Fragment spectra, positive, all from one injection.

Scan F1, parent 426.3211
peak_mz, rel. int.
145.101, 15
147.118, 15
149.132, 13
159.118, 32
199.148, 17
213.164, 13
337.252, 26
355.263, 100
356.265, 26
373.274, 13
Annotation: Likely Muricholic acid, CC(CCC(=O)O)C1CCC2C3C(O)C(O)C4CC(O)CCC4(C)C3CCC12C (C24H40O5, [M+NH4]+). Class: Steroids and steroid derivatives. Retention 5.0 min.
Ranked candidates for C24H40O5 [M+NH4]+: Muricholic acid, CC(CCC(=O)O)C1CCC2C3C(O)C(O)C4CC(O)CCC4(C)C3CCC12C: 0.71; CC(CCC(=O)O)C1CCC2C3C(O)CC4CC(O)CCC4(C)C3C(O)CC12C: 0.05; something else: 0.24
Peak formulas, by exact mass: 373.274 C24H37O3+ loss of 2 H2O + NH3; 355.263 C24H35O2+ loss of H9NO3; 337.252 C24H33O+ loss of H11NO4; 213.164 C16H21+; 199.148 C15H19+; 149.132 C11H17+; 147.118 C11H15+; 145.101 C11H13+

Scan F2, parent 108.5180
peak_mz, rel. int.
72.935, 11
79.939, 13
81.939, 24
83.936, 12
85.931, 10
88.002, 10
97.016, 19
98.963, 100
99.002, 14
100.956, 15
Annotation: Reads as inorganic or metal-containing ion. This scan alone may not settle the call. Retention 12.2 min.

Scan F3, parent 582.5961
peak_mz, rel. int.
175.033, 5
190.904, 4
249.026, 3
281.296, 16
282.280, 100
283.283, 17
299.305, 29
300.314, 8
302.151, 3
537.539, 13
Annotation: [M+NH4]+ of C36H72N2O2; probably N-[2-(hexadecanoylamino)ethyl]octadecanamide, CCCCCCCCCCCCCCCCCC(=O)NCCNC(=O)CCCCCCCCCCCCCCC or a near isomer. Retention 11.2 min.
Ranked candidates for C36H72N2O2 [M+NH4]+: N-[2-(hexadecanoylamino)ethyl]octadecanamide, CCCCCCCCCCCCCCCCCC(=O)NCCNC(=O)CCCCCCCCCCCCCCC: 0.70; something else: 0.30
Peak formulas, by exact mass: 299.305 C18H39N2O+; 282.280 C18H36NO+; 281.296 C18H37N2+

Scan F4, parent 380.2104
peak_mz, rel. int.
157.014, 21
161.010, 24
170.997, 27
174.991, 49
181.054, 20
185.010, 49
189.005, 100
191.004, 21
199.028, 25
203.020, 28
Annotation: Reads as metal adduct ion. Retention 8.3 min.

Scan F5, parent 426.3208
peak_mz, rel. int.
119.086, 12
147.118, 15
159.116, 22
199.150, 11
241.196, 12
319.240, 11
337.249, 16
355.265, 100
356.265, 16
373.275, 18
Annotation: [M+NH4]+ of C24H40O5; a weak lead is cholic acid, CC(CCC(=O)O)C1CCC2C3C(O)CC4CC(O)CCC4(C)C3CC(O)C12C or something close to it. Class: Steroids and steroid derivatives. Retention 4.8 min.
Ranked candidates for C24H40O5 [M+NH4]+: Muricholic acid, CC(CCC(=O)O)C1CCC2C3C(O)C(O)C4CC(O)CCC4(C)C3CCC12C: 0.28; cholic acid, CC(CCC(=O)O)C1CCC2C3C(O)CC4CC(O)CCC4(C)C3CC(O)C12C: 0.15; 1,3,12-Trihydroxycholan-24-oic acid, CC(CCC(=O)O)C1CCC2C3CCC4CC(O)CC(O)C4(C)C3CC(O)C12C: 0.07; CC(CCC(=O)O)C1CC(O)C2C3CCC4CC(O)CCC4(C)C3C(O)CC12C: 0.05; avicholic acid, CC(CCC(=O)O)C1C(O)CC2C3C(O)CC4CC(O)CCC4(C)C3CCC21C: 0.04; something else: 0.41
Peak formulas, by exact mass: 373.275 C24H37O3+ loss of 2 H2O + NH3; 355.265 C24H35O2+ loss of H9NO3; 147.118 C11H15+; 119.086 C9H11+

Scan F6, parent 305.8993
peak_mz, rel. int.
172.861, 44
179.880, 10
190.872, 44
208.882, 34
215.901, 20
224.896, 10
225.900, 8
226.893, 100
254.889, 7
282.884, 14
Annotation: Reads as inorganic or metal-containing ion. Retention 12.3 min.

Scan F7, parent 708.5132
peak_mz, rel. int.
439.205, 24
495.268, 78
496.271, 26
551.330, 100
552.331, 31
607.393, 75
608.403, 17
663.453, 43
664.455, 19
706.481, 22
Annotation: Ranked ion formulas (unconfirmed): C51H66NO+ (58% of fragment height). Retention 10.7 min.

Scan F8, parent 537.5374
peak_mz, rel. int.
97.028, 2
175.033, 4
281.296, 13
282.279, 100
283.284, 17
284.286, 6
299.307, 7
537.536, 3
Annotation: [M+H]+ of C34H68N2O2; a weak lead is N-[2-(hexadecanoylamino)ethyl]hexadecanamide, CCCCCCCCCCCCCCCC(=O)NCCNC(=O)CCCCCCCCCCCCCCC or something close to it. This scan alone may not settle the call. Retention 11.1 min.
Ranked candidates for C34H68N2O2 [M+H]+: N-[2-(hexadecanoylamino)ethyl]hexadecanamide, CCCCCCCCCCCCCCCC(=O)NCCNC(=O)CCCCCCCCCCCCCCC: 0.61; something else: 0.39
Peak formulas, by exact mass: 537.536 C34H69N2O2+ (precursor); 299.307 C18H39N2O+; 282.279 C18H36NO+; 281.296 C18H37N2+

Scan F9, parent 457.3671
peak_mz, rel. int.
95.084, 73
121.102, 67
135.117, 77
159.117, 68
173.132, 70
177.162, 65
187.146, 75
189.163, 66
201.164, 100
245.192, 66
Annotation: Ion C30H49O3+, likely [M+H]+ of C30H48O3; structure open. Class: Prenol lipids. Retention 6.5 min.
Peak formulas, by exact mass: 201.164 C15H21+; 173.132 C13H17+; 159.117 C12H15+; 135.117 C10H15+; 121.102 C9H13+

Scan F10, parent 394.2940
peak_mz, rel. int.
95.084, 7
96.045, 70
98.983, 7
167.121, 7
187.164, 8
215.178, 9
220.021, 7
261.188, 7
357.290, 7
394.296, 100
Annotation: Ion formula probably C23H40NO4+. This scan alone may not settle the call. Retention 5.9 min.
Peak formulas, by exact mass: 394.296 C23H40NO4+ (precursor); 96.045 C5H6NO+

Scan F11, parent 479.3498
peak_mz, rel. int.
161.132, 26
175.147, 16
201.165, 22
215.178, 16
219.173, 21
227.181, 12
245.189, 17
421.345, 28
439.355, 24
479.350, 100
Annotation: Ion formula probably C30H48NaO3+. This scan alone may not settle the call. Retention 7.4 min.
Peak formulas, by exact mass: 479.350 C30H48NaO3+ (precursor); 245.189 C17H25O+; 219.173 C13H24NaO+; 201.165 C15H21+; 161.132 C12H17+

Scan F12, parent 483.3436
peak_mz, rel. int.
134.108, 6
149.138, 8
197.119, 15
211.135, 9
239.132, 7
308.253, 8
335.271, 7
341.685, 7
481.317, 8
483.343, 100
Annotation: Ion formula probably C29H48NaO4+. This scan alone may not settle the call. Retention 6.1 min.

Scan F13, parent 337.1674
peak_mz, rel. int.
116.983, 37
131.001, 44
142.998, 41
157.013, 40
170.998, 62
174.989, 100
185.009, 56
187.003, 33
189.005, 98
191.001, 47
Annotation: Reads as metal adduct ion. Retention 8.0 min.

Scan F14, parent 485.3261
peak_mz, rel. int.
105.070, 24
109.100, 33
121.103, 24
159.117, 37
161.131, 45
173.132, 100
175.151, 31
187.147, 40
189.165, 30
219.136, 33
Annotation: The ion is C30H45O5+. This scan alone may not settle the call. Retention 5.1 min.
Peak formulas, by exact mass: 187.147 C14H19+; 173.132 C13H17+; 159.117 C12H15+; 109.100 C8H13+; 105.070 C8H9+

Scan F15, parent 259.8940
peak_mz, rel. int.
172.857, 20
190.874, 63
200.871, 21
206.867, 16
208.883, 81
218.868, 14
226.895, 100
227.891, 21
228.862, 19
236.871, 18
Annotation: Reads as inorganic or metal-containing ion. Retention 12.3 min.

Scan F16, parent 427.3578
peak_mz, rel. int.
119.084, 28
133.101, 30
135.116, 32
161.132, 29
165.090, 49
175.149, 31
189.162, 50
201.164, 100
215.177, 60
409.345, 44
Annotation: Ion formula probably C29H47O2+. This scan alone may not settle the call. Retention 8.1 min.
Ranked candidates for C29H46O2 [M+H]+: Cholesta-3,5-dien-3-ol acetate, CC(=O)OC1=CC2=CCC3C(CCC4(C)C(C(C)CCCC(C)C)CCC34)C2(C)CC1: 0.28; CC(C)=CCCC(C)=CCCC(C)CCCC1(C)CCc2c(C)c(O)c(C)c(C)c2O1: 0.08; something else: 0.64
Peak formulas, by exact mass: 409.345 C29H45O+ loss of H2O; 201.164 C15H21+; 175.149 C13H19+; 165.090 C10H13O2+; 161.132 C12H17+; 135.116 C10H15+; 133.101 C10H13+

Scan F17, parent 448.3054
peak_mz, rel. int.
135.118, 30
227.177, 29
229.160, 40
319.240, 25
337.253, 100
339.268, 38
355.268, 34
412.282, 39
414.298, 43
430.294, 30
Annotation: The ion is C26H42NO5+. Retention 5.4 min.

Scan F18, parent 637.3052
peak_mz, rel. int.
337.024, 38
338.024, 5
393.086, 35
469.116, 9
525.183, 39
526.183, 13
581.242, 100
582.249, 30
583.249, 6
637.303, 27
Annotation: Ion formula probably C33H51O8P2+. Retention 8.1 min.
Ranked candidates for C33H50O8P2 [M+H]+: CC(C)(C)c1ccc(OP2(=O)OCC3(CO2)COP(=O)(Oc2ccc(C(C)(C)C)cc2C(C)(C)C)OC3)c(C(C)(C)C)c1: 0.47; something else: 0.53
Peak formulas, by exact mass: 637.303 C33H51O8P2+ (precursor); 582.249 C29H44O8P2+•; 581.242 C29H43O8P2+ loss of C4H8; 469.116 C21H27O8P2+; 393.086 C15H23O8P2+; 337.024 C11H15O8P2+

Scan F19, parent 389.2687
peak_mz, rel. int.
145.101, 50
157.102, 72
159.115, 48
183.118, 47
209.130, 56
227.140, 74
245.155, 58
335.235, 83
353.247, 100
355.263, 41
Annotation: The ion is C24H37O4+. This scan alone may not settle the call. Retention 4.9 min.

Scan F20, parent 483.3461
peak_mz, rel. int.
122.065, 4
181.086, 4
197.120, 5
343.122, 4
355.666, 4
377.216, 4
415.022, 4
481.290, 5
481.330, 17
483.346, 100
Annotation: Ion formula probably C29H48NaO4+. This scan alone may not settle the call. Retention 6.1 min.

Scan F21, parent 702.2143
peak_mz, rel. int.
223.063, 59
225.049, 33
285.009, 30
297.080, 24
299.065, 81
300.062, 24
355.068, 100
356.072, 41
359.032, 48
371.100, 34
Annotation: Reads as siloxane background ion. Retention 9.3 min.

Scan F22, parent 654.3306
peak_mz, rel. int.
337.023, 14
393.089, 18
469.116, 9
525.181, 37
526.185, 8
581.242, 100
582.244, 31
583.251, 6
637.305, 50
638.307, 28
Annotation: Ion formula probably C33H54NO8P2+. This spectrum alone may not be enough to confirm it. Retention 8.1 min.
Ranked candidates for C33H50O8P2 [M+NH4]+: CC(C)(C)c1ccc(OP2(=O)OCC3(CO2)COP(=O)(Oc2ccc(C(C)(C)C)cc2C(C)(C)C)OC3)c(C(C)(C)C)c1: 0.30; something else: 0.70
Peak formulas, by exact mass: 637.305 C33H51O8P2+ loss of NH3; 581.242 C29H43O8P2+ loss of C4H11N; 525.181 C25H35O8P2+; 469.116 C21H27O8P2+; 393.089 C18H21NO5P2+•; 337.023 C11H15O8P2+

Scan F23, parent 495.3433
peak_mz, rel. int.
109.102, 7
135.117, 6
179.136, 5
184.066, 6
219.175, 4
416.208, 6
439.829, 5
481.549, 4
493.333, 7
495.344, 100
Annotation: Ion formula probably C30H48NaO4+. This scan alone may not settle the call. Retention 6.9 min.

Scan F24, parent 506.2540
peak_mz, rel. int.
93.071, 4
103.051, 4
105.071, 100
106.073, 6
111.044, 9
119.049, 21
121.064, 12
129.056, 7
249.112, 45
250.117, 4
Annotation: [M+NH4]+ of C30H32O6; a weak lead is Cc1ccc(C2OCC(C3OC(c4ccc(C)cc4)OC4COC(c5ccc(C)cc5)OC43)O2)cc1 or something close to it. Retention 7.5 min.
Ranked candidates for C30H32O6 [M+NH4]+: Cc1ccc(C2OCC(C3OC(c4ccc(C)cc4)OC4COC(c5ccc(C)cc5)OC43)O2)cc1: 0.19; something else: 0.81
Peak formulas, by exact mass: 249.112 C14H17O4+; 121.064 C8H9O+; 119.049 C8H7O+; 111.044 C6H7O2+; 105.071 C8H9+

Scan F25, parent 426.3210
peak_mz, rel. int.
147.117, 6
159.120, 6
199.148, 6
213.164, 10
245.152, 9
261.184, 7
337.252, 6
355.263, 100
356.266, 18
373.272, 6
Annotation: [M+NH4]+ of C24H40O5; a weak lead is cholic acid, CC(CCC(=O)O)C1CCC2C3C(O)CC4CC(O)CCC4(C)C3CC(O)C12C or something close to it. Class: Steroids and steroid derivatives. This scan alone may not settle the call. Retention 5.2 min.
Ranked candidates for C24H40O5 [M+NH4]+: Muricholic acid, CC(CCC(=O)O)C1CCC2C3C(O)C(O)C4CC(O)CCC4(C)C3CCC12C: 0.09; cholic acid, CC(CCC(=O)O)C1CCC2C3C(O)CC4CC(O)CCC4(C)C3CC(O)C12C: 0.09; CC(C(=O)O)C(C)C1CCC2C3C(O)CC4CC(O)CCC4(C)C3CC(O)C12C: 0.03; something else: 0.79
Peak formulas, by exact mass: 355.263 C24H35O2+ loss of H9NO3; 337.252 C24H33O+ loss of H11NO4; 213.164 C16H21+; 199.148 C15H19+; 147.117 C11H15+

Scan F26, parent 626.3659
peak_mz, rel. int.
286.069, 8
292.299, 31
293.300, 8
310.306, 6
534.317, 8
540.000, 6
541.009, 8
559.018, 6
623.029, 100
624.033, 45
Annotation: Ion formula probably C29H57NO11P+. This ion alone may not settle the call. Much of the strong signal is not assigned to this ion. Retention 6.6 min.

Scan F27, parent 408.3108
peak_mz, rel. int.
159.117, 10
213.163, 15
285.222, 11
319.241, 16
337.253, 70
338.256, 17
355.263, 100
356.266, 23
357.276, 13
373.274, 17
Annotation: [M+NH4]+ of C24H38O4; a weak lead is 7alpha-hydroxy-3-oxo-5beta-cholan-24-oate, CC(CCC(=O)O)C1CCC2C3C(O)CC4CC(=O)CCC4(C)C3CCC12C or something close to it. Class: Steroids and steroid derivatives. Retention 6.0 min.
Ranked candidates for C24H38O4 [M+NH4]+: 7alpha-hydroxy-3-oxo-5beta-cholan-24-oate, CC(CCC(=O)O)C1CCC2C3C(O)CC4CC(=O)CCC4(C)C3CCC12C: 0.41; 12alpha-hydroxy-3-oxo-5beta-cholan-24-oate, CC(CCC(=O)O)C1CCC2C3CCC4CC(=O)CCC4(C)C3CC(O)C12C: 0.24; 3beta-Hydroxy-11-oxo-5beta-cholan-24-oic Acid, CC(CCC(=O)O)C1CCC2C3CCC4CC(O)CCC4(C)C3C(=O)CC12C: 0.06; CC(CCC(=O)O)C1CCC2C3CC(=O)C4CC(O)CCC4(C)C3CCC12C: 0.05; something else: 0.24
Peak formulas, by exact mass: 373.274 C24H37O3+ loss of H2O + NH3; 355.263 C24H35O2+ loss of 2 H2O + NH3; 337.253 C24H33O+ loss of H9NO3; 319.241 C24H31+ loss of H11NO4; 213.163 C16H21+; 159.117 C12H15+

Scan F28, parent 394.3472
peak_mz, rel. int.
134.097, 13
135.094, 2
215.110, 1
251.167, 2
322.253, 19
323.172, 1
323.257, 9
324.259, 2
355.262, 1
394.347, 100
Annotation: [M+H]+ of C28H43N; probably DODPA, CC(C)(C)CC(C)(C)c1ccc(Nc2ccc(C(C)(C)CC(C)(C)C)cc2)cc1 or a near isomer. Class: Benzene and substituted derivatives. This scan alone may not settle the call. Retention 9.7 min.
Ranked candidates for C28H43N [M+H]+: DODPA, CC(C)(C)CC(C)(C)c1ccc(Nc2ccc(C(C)(C)CC(C)(C)C)cc2)cc1: 0.43; CCCCCC(C)(C)c1ccc(Nc2ccc(C(C)(C)CCCCC)cc2)cc1: 0.09; CCCC(C)C(C)(C)c1ccc(Nc2ccc(C(C)(C)C(C)CCC)cc2)cc1: 0.03; something else: 0.45
Peak formulas, by exact mass: 394.347 C28H44N+ (precursor); 322.253 C23H32N+ loss of C5H12; 134.097 C9H12N+

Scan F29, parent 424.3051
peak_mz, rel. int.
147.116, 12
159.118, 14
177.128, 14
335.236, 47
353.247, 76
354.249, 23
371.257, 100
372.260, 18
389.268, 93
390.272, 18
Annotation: [M+NH4]+ of C24H38O5; probably 3-alpha-7-beta-12-keto, CC(CCC(=O)O)C1CCC2C3C(O)CC4CC(O)CCC4(C)C3CC(=O)C12C or a near isomer. Class: Steroids and steroid derivatives. Retention 5.2 min.
Ranked candidates for C24H38O5 [M+NH4]+: 3-alpha-7-beta-12-keto, CC(CCC(=O)O)C1CCC2C3C(O)CC4CC(O)CCC4(C)C3CC(=O)C12C: 0.45; CC(CCC(=O)O)C1CCC2C3C(=O)C(O)C4CC(O)CCC4(C)C3CCC12C: 0.05; 3alpha,12beta-Dihydroxy-11-oxo-5beta-cholan-24-oic Acid, CC(CCC(=O)O)C1CCC2C3CCC4CC(O)CCC4(C)C3C(=O)C(O)C12C: 0.04; CC(CCC(=O)O)C1CCC2C3OC(=O)CC4CC(O)CCC4(C)C3CCC12C: 0.03; CC(CCC(=O)O)C1CC(=O)C2C3CCC4CC(O)CCC4(C)C3CC(O)C12C: 0.03; something else: 0.40
Peak formulas, by exact mass: 389.268 C24H37O4+ loss of H2O + NH3; 371.257 C24H35O3+ loss of 2 H2O + NH3; 353.247 C24H33O2+ loss of H9NO3; 335.236 C24H31O+ loss of H11NO4; 177.128 C12H17O+; 159.118 C12H15+; 147.116 C11H15+

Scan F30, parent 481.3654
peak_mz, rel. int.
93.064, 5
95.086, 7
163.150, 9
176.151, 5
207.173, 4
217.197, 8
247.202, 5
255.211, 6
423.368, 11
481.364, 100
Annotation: The ion is C30H50NaO3+. This scan alone may not settle the call. Retention 7.3 min.

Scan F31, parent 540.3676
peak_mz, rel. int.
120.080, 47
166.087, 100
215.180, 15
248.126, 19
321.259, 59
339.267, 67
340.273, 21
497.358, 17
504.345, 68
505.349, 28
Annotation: [M+H]+ of C33H49NO5; probably Phe-DCA, CC(CCC(=O)NC(Cc1ccccc1)C(=O)O)C1CCC2C3CCC4CC(O)CCC4(C)C3CC(O)C12C or a near isomer. Class: Steroids and steroid derivatives. This scan alone may not settle the call. Retention 6.3 min.
Ranked candidates for C33H49NO5 [M+H]+: Phe-DCA, CC(CCC(=O)NC(Cc1ccccc1)C(=O)O)C1CCC2C3CCC4CC(O)CCC4(C)C3CC(O)C12C: 0.33; Phenylalanine conjugated chenodeoxycholic acid, CC(CCC(=O)NC(Cc1ccccc1)C(=O)O)C1CCC2C3C(O)CC4CC(O)CCC4(C)C3CCC12C: 0.08; something else: 0.59
Peak formulas, by exact mass: 339.267 C24H35O+; 321.259 C24H33+; 166.087 C9H12NO2+; 120.080 C8H10N+

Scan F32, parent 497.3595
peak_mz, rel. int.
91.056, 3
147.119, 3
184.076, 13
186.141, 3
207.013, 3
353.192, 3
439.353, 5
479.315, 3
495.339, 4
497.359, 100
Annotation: Unassigned. Retention 6.5 min.

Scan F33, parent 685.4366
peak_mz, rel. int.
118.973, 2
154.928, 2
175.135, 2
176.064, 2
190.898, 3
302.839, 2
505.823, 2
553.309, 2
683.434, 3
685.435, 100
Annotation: Ion formula probably C42H63NaO4P+. This scan alone may not settle the call. Retention 10.7 min.

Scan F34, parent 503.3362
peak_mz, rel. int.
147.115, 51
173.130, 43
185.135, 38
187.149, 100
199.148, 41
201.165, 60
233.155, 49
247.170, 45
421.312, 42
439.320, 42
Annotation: The ion is C30H47O6+. This scan alone may not settle the call. Retention 5.3 min.

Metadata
Organism or sample type: Mus musculus
Acquired on: impact
Run details: method: C18 RP-UHPLC, Bruker Maxis Impact, positive ESI; extract: methanol-water (1:1); health: healthy; material: caecum tissue
Title: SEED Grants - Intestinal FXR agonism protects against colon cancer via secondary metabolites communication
